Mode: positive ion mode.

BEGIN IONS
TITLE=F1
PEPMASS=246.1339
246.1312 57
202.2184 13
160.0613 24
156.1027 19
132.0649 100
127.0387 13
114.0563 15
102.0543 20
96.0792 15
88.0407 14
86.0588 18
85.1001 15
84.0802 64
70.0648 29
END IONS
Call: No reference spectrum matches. Tentative formulas, best first: C11H20NO5+ (score 0.40, explains 52%). Losses from the precursor: C6H10O5 to 84.0802. By mass alone: 132.0649 C5H10NO3+, 127.0387 C6H7O3+, 102.0543 C4H8NO2+, 84.0802 C5H10N+, 70.0648 C4H8N+. Commonly read as 84.0802 (lysine or pipecolate immonium), 70.0648 (proline immonium), though other structures fit. RT = 60.4 min

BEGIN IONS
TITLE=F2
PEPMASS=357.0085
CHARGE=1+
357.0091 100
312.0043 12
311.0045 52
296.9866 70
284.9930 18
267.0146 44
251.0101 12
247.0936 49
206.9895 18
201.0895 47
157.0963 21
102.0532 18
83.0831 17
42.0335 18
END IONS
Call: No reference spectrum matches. Formula: undetermined. Losses from the precursor: C2H4O2 to 296.9866. By mass alone: 42.0335 C2H4N+. RT = 60.5 min

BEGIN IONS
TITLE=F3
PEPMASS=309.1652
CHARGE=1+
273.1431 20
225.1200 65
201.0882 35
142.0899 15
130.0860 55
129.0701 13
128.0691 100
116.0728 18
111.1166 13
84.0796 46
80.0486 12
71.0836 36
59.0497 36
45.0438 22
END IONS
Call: The ion is C12H25N2O7+. Class: Carboxylic acids and derivatives. RT = 60.6 min.
Fragment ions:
  m/z 273.1431 C12H21N2O5+
  m/z 130.0860 C6H12NO2+
  m/z 111.1166 C8H15+
  m/z 84.0796 C5H10N+
  m/z 80.0486 C5H6N+
  m/z 59.0497 C3H7O+

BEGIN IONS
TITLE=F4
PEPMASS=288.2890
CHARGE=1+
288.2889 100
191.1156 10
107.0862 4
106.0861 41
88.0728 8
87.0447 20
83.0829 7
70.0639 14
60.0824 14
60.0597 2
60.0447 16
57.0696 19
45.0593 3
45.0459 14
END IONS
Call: The ion is C17H38NO2+. RT = 61.5 min.
Ranked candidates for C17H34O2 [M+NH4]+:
  Methyl hexadecanoate, CCCCCCCCCCCCCCCC(=O)OC 0.30
  FA 17:0, CCCCCCCCCCCCCCCCC(=O)O 0.12
  other 0.58
Fragment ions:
  m/z 288.2889 C17H38NO2+ precursor
  m/z 107.0862 C8H11+
  m/z 106.0861 C4H12NO2+
  m/z 87.0447 C4H7O2+
  m/z 70.0639 C4H8N+
  m/z 60.0447 C2H6NO+
  m/z 57.0696 C4H9+

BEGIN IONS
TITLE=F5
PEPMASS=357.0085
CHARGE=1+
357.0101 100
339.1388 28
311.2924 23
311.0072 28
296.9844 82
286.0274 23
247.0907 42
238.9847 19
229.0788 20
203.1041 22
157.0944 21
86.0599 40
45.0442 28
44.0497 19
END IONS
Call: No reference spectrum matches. Formula: undetermined. By mass alone: 86.0599 C4H8NO+, 44.0497 C2H6N+. RT = 61.7 min

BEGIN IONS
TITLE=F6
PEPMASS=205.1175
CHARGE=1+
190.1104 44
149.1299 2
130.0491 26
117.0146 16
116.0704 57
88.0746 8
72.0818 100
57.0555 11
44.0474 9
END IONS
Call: Ion formula probably C8H17N2O4+. The call may need more than this one scan. RT = 62.0 min

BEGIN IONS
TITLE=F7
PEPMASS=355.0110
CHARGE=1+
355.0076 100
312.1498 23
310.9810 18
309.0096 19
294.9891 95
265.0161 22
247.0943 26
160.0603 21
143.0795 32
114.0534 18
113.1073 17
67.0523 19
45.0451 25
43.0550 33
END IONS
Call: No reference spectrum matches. Formula: undetermined. Losses from the precursor: C2H4O2 to 294.9891. By mass alone: 113.1073 C6H13N2+. RT = 62.9 min

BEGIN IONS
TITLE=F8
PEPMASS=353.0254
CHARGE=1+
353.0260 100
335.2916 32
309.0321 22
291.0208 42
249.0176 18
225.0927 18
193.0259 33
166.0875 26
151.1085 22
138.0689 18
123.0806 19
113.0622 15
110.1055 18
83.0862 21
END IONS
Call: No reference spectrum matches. Formula: undetermined. By mass alone: 123.0806 C8H11O+. RT = 63.1 min

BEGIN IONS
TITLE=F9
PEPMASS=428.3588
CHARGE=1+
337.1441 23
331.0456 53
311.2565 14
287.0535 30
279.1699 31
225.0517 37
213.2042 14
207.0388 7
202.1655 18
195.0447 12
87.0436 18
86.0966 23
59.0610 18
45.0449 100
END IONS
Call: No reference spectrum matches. Formula: undetermined. By mass alone: 87.0436 C4H7O2+, 86.0966 C5H12N+, 59.0610 C2H7N2+. Commonly read as 86.0966 (leucine or isoleucine immonium), though other structures fit. RT = 63.2 min

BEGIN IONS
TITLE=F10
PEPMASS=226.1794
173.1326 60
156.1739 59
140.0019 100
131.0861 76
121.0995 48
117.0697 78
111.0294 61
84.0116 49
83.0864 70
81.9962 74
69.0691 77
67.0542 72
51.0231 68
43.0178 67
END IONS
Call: Ion formula probably C13H24NO2+. RT = 63.3 min.
Fragment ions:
  m/z 173.1326 C13H17+
  m/z 156.1739 C10H22N+
  m/z 131.0861 C10H11+
  m/z 117.0697 C9H9+
  m/z 69.0691 C5H9+
  m/z 67.0542 C5H7+
  m/z 51.0231 C4H3+
  m/z 43.0178 C2H3O+

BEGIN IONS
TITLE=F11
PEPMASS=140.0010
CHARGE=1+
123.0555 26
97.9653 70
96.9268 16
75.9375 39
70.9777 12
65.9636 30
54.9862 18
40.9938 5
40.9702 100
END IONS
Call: Reads as inorganic or metal-containing ion. RT = 63.5 min

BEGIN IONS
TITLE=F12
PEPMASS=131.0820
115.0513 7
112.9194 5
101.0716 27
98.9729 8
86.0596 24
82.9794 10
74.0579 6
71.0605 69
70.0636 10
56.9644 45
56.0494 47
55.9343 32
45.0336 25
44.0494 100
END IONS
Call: Ion formula probably C5H11N2O2+. The call may need more than this one scan. RT = 63.6 min.
Ranked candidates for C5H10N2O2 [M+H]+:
  2-imidazolidin-1-ylacetic acid, O=C(O)CN1CCNC1 0.25
  other 0.75
Fragment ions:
  m/z 101.0716 C4H9N2O+
  m/z 86.0596 C4H8NO+
  m/z 71.0605 C3H7N2+
  m/z 56.0494 C3H6N+
  m/z 45.0336 C2H5O+
  m/z 44.0494 C2H6N+

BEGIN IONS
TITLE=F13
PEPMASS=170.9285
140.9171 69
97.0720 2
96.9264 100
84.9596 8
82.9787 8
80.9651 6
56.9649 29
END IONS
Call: Reads as inorganic or metal-containing ion. RT = 63.7 min

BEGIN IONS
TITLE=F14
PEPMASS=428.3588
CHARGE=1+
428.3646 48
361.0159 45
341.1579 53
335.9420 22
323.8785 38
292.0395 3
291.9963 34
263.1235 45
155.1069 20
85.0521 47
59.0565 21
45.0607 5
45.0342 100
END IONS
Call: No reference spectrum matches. Formula: undetermined. By mass alone: 155.1069 C9H15O2+, 45.0342 C2H5O+. RT = 64.1 min

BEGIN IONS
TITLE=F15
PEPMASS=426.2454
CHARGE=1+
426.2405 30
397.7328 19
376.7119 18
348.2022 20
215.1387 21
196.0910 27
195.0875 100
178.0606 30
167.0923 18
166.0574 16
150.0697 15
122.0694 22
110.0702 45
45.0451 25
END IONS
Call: Ion formula probably C18H32N7O5+. RT = 66.5 min.
Fragment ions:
  m/z 426.2405 C18H32N7O5+ precursor
  m/z 348.2022 C17H26N5O3+
  m/z 215.1387 C10H19N2O3+
  m/z 195.0875 C8H11N4O2+
  m/z 178.0606 C8H8N3O2+
  m/z 167.0923 C7H11N4O+
  m/z 110.0702 C5H8N3+

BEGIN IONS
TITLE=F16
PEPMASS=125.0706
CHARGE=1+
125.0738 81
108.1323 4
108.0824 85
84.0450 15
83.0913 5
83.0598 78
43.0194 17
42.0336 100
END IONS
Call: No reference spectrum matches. Formula: undetermined. Losses from the precursor: C2H2O to 83.0598. By mass alone: 83.0598 C4H7N2+, 42.0336 C2H4N+. RT = 75.4 min

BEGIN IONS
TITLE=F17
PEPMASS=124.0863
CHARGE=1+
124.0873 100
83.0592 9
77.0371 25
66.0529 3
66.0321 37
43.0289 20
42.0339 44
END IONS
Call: Likely formula C6H9N3 ([M+H]+, ion C6H10N3+). RT = 101.0 min.
Ranked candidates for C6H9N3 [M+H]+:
  2-amino-4,6-dimethylpyrimidine, Cc1cc(C)nc(N)n1 0.44
  other 0.56
Fragment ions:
  m/z 124.0873 C6H10N3+ precursor
  m/z 83.0592 C4H7N2+
  m/z 42.0339 C2H4N+

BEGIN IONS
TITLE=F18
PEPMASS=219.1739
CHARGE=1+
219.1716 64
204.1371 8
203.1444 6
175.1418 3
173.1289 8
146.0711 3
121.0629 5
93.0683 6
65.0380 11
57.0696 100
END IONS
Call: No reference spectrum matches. Tentative formulas, best first: C15H23O+ (score 0.61, explains 46%). If C15H23O+: main product ions: 65.0380 C5H5+, 57.0696 C4H9+. RT = 102.0 min

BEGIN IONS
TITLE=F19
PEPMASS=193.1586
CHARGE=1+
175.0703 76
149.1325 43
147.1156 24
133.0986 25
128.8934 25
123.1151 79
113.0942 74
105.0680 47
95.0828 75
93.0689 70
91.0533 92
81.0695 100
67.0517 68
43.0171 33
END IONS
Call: Likely formula C13H20O ([M+H]+, ion C13H21O+). Much of the strong signal is not assigned to this ion. RT = 102.0 min

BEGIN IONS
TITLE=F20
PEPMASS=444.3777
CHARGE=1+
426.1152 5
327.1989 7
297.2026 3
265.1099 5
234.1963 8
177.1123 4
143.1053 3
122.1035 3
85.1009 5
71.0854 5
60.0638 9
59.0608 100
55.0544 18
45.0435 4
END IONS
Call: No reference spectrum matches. Tentative formulas, best first: C24H50N3O4+ (score 0.14, explains 57%). By mass alone: 85.1009 C6H13+, 71.0854 C5H11+, 59.0608 C2H7N2+, 55.0544 C4H7+. RT = 102.1 min

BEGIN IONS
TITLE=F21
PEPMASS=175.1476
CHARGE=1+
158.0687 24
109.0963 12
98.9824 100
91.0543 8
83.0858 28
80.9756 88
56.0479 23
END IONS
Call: Ion formula probably C13H19+. Much of the strong signal is not assigned to this ion. RT = 102.2 min

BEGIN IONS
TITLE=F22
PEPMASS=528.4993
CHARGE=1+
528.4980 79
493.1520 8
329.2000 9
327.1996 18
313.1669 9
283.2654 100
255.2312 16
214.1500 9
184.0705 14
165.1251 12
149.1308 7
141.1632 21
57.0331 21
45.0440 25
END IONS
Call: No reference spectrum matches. Formula: undetermined. By mass alone: 141.1632 C10H21+, 57.0331 C3H5O+. RT = 102.3 min

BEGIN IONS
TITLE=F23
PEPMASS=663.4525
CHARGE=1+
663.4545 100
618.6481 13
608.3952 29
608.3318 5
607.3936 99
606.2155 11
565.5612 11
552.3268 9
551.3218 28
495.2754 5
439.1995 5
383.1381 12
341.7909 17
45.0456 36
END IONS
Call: The ion is C42H64O4P+. RT = 103.3 min

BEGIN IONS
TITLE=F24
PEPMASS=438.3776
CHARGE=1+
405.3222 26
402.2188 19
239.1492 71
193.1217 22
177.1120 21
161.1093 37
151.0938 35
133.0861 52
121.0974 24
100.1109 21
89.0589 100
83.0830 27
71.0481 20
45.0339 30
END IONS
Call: Ion formula probably C23H52NO6+. RT = 106.0 min.
Fragment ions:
  m/z 239.1492 C10H23O6+
  m/z 193.1217 C12H17O2+
  m/z 71.0481 C4H7O+
  m/z 45.0339 C2H5O+

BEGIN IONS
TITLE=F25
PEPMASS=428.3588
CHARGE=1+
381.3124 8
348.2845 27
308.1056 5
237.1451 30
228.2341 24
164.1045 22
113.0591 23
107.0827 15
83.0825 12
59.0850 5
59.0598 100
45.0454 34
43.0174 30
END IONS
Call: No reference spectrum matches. Formula: undetermined. By mass alone: 59.0850 C4H11+, 59.0598 C2H7N2+, 43.0174 C2H3O+. RT = 106.6 min

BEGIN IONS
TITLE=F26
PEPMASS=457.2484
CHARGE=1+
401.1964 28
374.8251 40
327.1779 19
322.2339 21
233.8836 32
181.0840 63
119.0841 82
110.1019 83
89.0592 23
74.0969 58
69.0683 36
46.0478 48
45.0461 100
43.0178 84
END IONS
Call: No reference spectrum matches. Formula: undetermined. By mass alone: 89.0592 C4H9O2+, 74.0969 C4H12N+, 43.0178 C2H3O+. Commonly read as 89.0592 (polyethylene glycol unit), though other structures fit. RT = 107.2 min

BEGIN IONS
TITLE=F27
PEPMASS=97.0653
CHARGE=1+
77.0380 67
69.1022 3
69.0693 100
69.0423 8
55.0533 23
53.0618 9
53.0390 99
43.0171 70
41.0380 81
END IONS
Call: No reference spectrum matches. Formula: undetermined. Losses from the precursor: CO to 69.0693. By mass alone: 69.0693 C5H9+, 55.0533 C4H7+, 53.0390 C4H5+, 43.0171 C2H3O+, 41.0380 C3H5+. RT = 107.6 min

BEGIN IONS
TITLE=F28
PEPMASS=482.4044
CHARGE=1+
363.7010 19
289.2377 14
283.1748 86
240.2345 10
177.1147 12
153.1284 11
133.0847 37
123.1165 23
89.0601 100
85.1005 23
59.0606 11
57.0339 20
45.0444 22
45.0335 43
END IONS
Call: Likely formula C25H52O7 ([M+NH4]+, ion C25H56NO7+). RT = 108.1 min.
Ranked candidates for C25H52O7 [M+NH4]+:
  CCCCCCCCCCCCCOCCOCCOCCOCCOCCOCCO 0.12
  CCCCCCCCCCCC(C)OCCOCCOCCOCCOCCOCCO (in silico) 0.07
  other 0.81
Fragment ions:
  m/z 283.1748 C12H27O7+
  m/z 123.1165 C9H15+
  m/z 85.1005 C6H13+
  m/z 57.0339 C3H5O+
  m/z 45.0335 C2H5O+

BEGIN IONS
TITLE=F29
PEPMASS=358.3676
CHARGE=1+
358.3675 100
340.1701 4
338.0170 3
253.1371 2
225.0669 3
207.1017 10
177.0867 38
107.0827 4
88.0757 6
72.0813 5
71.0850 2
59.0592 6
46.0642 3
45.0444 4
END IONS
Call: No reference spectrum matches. Formula: undetermined. By mass alone: 88.0757 C4H10NO+, 72.0813 C4H10N+, 71.0850 C5H11+, 46.0642 C2H8N+. RT = 108.2 min

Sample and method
Species: Homo sapiens
Mass spectrometer: 6545 Q-TOF LC/MS
Study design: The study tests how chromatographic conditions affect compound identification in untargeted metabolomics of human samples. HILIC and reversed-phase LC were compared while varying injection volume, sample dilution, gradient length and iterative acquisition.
Dose: 10 uL injection
Title: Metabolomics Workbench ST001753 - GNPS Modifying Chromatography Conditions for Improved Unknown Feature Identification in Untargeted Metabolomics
Tags: GNPS
Accession: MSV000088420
